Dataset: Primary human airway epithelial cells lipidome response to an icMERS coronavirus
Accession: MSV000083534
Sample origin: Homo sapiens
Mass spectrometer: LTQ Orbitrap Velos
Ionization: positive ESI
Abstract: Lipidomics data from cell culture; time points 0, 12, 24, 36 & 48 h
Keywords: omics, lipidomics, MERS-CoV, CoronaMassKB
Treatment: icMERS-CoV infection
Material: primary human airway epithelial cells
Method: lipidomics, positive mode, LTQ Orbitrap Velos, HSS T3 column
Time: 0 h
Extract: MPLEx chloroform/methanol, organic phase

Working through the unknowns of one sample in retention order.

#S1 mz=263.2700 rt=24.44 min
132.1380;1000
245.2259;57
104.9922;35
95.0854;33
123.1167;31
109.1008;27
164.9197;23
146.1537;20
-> Best ion formula, uncertain: C14H35N2O2+. Confidence 0.74.
Peak assignments: 132.1380: C7H18NO+

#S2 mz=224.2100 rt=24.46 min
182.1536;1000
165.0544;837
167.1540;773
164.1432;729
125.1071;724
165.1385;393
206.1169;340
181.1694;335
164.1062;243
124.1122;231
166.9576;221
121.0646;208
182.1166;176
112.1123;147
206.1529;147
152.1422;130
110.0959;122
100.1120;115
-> Small ions: 167.1540 C10H19N2+, 164.1432 C11H18N+, 125.1071 C7H13N2+, 110.0959 C7H12N+, 100.1120 C6H14N+.

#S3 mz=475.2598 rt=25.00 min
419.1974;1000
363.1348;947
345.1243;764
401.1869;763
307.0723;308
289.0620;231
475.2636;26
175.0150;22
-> Neutral losses: C4H8 to 419.1974. Ranked ion formulas (unconfirmed): C27H40O5P+ (score 0.26, explains 96%).

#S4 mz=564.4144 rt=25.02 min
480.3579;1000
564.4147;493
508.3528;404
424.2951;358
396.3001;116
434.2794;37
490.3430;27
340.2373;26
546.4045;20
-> Best ion formula, uncertain: C35H54N3O3+. Confidence 0.52.
Peak assignments: 396.3001: C25H38N3O+ | 424.2951: C26H38N3O2+ | 480.3579: C30H46N3O2+ | 508.3528: C31H46N3O3+ | 564.4147: precursor

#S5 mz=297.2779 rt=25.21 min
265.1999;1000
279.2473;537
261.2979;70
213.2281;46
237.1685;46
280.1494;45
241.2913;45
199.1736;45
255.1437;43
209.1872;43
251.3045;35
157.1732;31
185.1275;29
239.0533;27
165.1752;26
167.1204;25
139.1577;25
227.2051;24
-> Best ion formula, uncertain: C19H37O2+. Some main peaks are unassigned, so the spectrum may be mixed.

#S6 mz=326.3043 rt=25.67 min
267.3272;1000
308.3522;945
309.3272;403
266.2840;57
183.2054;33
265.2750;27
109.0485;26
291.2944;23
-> Ion formula C20H40NO2+; adduct and structure open. Some main peaks are unassigned, so the spectrum may be mixed.

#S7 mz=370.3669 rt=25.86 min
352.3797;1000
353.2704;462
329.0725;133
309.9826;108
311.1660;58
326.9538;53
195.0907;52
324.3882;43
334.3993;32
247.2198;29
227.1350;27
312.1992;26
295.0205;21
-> Best ion formula, uncertain: C23H48NO2+. Some main peaks are unassigned, so the spectrum may be mixed.

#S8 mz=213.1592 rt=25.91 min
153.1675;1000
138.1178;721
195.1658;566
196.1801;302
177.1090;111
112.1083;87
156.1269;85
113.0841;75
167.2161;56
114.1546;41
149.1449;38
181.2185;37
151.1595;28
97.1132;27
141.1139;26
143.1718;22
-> Ion formula C11H21N2O2+; adduct and structure open. A better scan would help confirm this. Some main peaks are unassigned, so the spectrum may be mixed.

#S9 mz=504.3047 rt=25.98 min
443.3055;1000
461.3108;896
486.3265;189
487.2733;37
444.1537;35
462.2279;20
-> Ion formula C23H48NNaO7P+; adduct and structure open. A better scan would help confirm this. Some main peaks are unassigned, so the spectrum may be mixed.

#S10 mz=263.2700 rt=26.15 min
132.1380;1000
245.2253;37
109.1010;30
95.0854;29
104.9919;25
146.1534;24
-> Best ion formula, uncertain: C14H35N2O2+. Confidence 0.74.
Peak assignments: 132.1380: C7H18NO+

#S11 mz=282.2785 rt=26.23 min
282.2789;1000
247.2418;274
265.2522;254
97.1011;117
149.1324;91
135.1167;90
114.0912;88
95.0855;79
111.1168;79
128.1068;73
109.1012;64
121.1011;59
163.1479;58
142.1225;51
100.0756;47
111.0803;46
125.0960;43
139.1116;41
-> Tentatively the lipid FA 18:1 amide (C18H35NO, [M+H]+). Confidence 0.61.
Peak assignments: 95.0855: C7H11+ | 97.1011: C7H13+ | 100.0756: C5H10NO+ | 109.1012: C8H13+ | 111.0803: C7H11O+ | 111.1168: C8H15+ | 114.0912: C6H12NO+ | 121.1011: C9H13+ | 125.0960: C8H13O+ | 128.1068: C7H14NO+ | 135.1167: C10H15+ | 139.1116: C9H15O+ | 142.1225: C8H16NO+ | 149.1324: C11H17+ | 247.2418: C18H31+ | 265.2522: C18H33O+ | 282.2789: precursor

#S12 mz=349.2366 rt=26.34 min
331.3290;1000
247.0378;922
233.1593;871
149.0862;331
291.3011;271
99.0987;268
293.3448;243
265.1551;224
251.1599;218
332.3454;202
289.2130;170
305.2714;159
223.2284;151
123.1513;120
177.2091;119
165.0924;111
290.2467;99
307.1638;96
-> Ion formula C21H33O4+; adduct and structure open. A better scan would help confirm this. Some main peaks are unassigned, so the spectrum may be mixed.

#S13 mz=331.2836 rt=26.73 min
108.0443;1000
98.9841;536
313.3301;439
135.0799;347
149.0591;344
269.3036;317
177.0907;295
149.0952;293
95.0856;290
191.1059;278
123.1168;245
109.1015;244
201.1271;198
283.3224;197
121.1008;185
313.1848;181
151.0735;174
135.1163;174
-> Small ions: 123.1168 C9H15+, 121.1008 C9H13+, 109.1015 C8H13+, 108.0443 C6H6NO+, 95.0856 C7H11+.

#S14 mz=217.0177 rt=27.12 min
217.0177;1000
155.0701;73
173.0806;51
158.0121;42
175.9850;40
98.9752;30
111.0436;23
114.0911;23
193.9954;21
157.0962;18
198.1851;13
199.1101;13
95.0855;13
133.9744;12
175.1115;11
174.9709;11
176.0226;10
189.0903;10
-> Neutral losses: C3H6 to 174.9709.

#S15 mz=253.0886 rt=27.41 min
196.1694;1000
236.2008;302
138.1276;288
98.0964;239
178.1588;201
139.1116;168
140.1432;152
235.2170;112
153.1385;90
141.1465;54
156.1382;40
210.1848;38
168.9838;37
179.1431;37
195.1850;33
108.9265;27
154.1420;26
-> Small ions: 139.1116 C9H15O+.

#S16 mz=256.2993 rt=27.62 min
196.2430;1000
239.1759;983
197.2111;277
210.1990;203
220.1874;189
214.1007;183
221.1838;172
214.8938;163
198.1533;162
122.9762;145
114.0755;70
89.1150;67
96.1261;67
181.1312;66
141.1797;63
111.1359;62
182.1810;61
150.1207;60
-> Best ion formula, uncertain: C17H38N+. Some main peaks are unassigned, so the spectrum may be mixed.

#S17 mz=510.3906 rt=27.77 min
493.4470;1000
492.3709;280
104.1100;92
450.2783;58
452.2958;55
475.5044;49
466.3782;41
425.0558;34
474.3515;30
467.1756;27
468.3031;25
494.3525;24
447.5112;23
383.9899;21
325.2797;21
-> Best ion formula, uncertain: C26H57NO6P+. Some main peaks are unassigned, so the spectrum may be mixed.

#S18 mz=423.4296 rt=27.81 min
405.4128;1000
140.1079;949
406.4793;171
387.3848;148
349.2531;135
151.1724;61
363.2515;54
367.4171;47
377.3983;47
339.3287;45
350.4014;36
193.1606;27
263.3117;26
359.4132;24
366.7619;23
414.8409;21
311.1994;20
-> Best ion formula, uncertain: C27H55N2O+. A better scan would help confirm this.

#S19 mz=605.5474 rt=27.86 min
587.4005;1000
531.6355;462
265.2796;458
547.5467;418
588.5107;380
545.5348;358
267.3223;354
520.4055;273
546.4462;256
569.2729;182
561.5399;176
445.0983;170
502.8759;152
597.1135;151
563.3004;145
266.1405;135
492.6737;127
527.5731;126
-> Ion formula C39H73O4+; adduct and structure open. A better scan would help confirm this. Some main peaks are unassigned, so the spectrum may be mixed.

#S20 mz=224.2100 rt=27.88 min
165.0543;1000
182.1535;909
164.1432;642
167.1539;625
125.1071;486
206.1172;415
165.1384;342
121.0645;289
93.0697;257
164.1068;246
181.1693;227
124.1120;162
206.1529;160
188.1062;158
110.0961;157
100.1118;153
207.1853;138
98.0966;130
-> Small ions: 167.1539 C10H19N2+, 165.1384 C10H17N2+, 164.1432 C11H18N+, 125.1071 C7H13N2+, 110.0961 C7H12N+, 100.1118 C6H14N+, 93.0697 C7H9+.

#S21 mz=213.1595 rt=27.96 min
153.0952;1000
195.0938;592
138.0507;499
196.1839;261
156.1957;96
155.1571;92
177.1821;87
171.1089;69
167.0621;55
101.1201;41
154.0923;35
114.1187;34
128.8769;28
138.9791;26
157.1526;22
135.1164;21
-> Ion formula C11H21N2O2+; adduct and structure open. A better scan would help confirm this. Some main peaks are unassigned, so the spectrum may be mixed.

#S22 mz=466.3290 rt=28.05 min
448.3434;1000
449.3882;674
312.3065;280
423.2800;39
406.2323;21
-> Best ion formula, uncertain: C23H49NO6P+. A better scan would help confirm this. Some main peaks are unassigned, so the spectrum may be mixed.

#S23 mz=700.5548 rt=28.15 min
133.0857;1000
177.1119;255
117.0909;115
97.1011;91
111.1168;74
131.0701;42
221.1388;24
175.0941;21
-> Tentatively CCCCCCCCCCCCCCCCOCCOCCOCCOCCOCCOCCOCCOCCOCCOCCO or a related isomer (C36H74O11, [M+NH4]+). Class: Organooxygen compounds. Confidence 0.52.
Peak assignments: 97.1011: C7H13+ | 111.1168: C8H15+ | 117.0909: C6H13O2+ | 131.0701: C6H11O3+ | 133.0857: C6H13O3+ | 177.1119: C8H17O4+
Chance of each structure for C36H74O11 [M+NH4]+: CCCCCCCCCCCCCCCCOCCOCCOCCOCCOCCOCCOCCOCCOCCOCCO (0.31) | not listed (0.69)

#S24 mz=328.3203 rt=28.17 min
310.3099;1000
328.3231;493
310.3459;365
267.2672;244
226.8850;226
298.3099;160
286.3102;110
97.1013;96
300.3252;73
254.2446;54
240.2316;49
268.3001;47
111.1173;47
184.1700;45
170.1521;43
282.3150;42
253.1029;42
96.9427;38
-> C20H42NO2+; most likely C20H41NO2 as [M+H]+. No structure assigned. Confidence 0.79.
Peak assignments: 97.1013: C7H13+ | 111.1173: C8H15+ | 184.1700: C11H22NO+ | 240.2316: C15H30NO+ | 267.2672: C18H35O+ | 268.3001: C18H38N+ | 282.3150: C19H40N+ | 286.3102: C18H40NO+ | 298.3099: C19H40NO+ | 300.3252: C19H42NO+ | 310.3099: C20H40NO+ | 328.3231: precursor
Chance of each structure for C20H41NO2 [M+H]+: NAE 18:0, CCCCCCCCCCCCCCCCCC(=O)NCCO (0.25) | not listed (0.75)

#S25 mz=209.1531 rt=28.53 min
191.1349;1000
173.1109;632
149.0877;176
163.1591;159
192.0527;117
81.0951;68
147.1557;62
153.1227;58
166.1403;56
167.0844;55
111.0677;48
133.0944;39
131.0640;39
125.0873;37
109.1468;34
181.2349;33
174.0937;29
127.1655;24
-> Ion formula C13H21O2+; adduct and structure open. A better scan would help confirm this. Some main peaks are unassigned, so the spectrum may be mixed.
